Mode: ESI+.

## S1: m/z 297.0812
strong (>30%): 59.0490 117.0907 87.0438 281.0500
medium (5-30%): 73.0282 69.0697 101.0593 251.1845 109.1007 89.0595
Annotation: By mass alone: 87.0438 C4H7O2+, 73.0282 C3H5O2+, 59.0490 C3H7O+. Retention time: 1751 s.

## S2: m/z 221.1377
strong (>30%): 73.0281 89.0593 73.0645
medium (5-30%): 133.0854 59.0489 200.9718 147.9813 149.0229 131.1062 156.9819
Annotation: Ion C10H21O5+, likely [M+H]+ of C10H20O5; structure open. Retention time: 1755 s.

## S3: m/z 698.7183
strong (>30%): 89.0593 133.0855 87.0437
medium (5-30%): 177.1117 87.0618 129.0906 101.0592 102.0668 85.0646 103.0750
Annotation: By mass alone: 133.0855 C6H13O3+, 89.0593 C4H9O2+, 87.0437 C4H7O2+. Commonly read as 133.0855 (polyethylene glycol unit), 89.0593 (polyethylene glycol unit), though other structures fit. Retention time: 1755 s.

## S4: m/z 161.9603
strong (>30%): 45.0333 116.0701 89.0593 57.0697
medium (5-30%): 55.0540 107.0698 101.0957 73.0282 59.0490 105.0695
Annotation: Unassigned. Retention time: 1755 s.

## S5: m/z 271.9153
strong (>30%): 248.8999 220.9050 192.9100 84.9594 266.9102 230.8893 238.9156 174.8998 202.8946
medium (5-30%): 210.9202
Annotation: Unassigned. Retention time: 1752 s.

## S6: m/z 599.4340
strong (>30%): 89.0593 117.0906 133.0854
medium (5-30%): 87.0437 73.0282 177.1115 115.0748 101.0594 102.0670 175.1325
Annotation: Ion formula probably C30H63O11+. Retention time: 1755 s.

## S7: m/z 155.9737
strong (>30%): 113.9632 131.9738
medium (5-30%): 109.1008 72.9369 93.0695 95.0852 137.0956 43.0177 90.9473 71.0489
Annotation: Probably not a sample metabolite as such: iron adduct ion, FeC4H6NO2+. Retention time: 1752 s.

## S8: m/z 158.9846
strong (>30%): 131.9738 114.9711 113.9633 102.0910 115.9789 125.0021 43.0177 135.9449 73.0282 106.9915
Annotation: Probably not a sample metabolite as such: iron adduct ion, FeC3H7N2O2+. Retention time: 1752 s.

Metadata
Species: Archangium primigenium
MS platform: Orbitrap Fusion
Sample: method: Orbitrap Fusion
Project: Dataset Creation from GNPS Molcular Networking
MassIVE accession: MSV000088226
